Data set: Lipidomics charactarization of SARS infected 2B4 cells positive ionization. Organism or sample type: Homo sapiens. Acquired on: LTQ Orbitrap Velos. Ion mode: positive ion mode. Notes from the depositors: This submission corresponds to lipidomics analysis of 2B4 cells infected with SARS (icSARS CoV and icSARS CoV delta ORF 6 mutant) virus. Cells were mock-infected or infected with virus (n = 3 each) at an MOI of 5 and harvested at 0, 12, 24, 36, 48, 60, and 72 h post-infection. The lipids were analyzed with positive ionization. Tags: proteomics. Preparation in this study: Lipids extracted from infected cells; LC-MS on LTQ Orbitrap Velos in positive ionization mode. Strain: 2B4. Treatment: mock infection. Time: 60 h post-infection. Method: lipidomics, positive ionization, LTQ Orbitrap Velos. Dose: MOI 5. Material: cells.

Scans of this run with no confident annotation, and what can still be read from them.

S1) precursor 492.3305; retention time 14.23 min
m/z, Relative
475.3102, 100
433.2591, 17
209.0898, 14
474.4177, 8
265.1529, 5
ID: Precursor loses C3H9N to 433.2591. Composition C28H46NO6+; not identified further. A better scan would help confirm this.

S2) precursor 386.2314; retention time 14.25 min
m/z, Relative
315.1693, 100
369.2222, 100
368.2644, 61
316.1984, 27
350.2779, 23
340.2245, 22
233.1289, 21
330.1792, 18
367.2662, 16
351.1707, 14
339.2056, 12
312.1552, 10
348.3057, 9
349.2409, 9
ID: Precursor loses CH2O2 to 340.2245. Best ion formula, uncertain: C23H32NO4+. A better scan would help confirm this. Some main peaks are unassigned, so the spectrum may be mixed.

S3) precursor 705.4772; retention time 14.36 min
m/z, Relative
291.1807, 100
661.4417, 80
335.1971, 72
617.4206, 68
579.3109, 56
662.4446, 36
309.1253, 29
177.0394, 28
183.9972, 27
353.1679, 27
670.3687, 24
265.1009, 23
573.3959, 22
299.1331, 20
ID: C37H69O12+; most likely C37H68O12 as [M+H]+. No structure assigned. A better scan would help confirm this. Confidence 0.76.
Chance of each structure for C37H68O12 [M+H]+: CCCCCCCCCc1ccc(OCCOCCOCCOCCOCCOCCOCCOCCOCCOCCOCCO)cc1 0.38; none of these 0.62
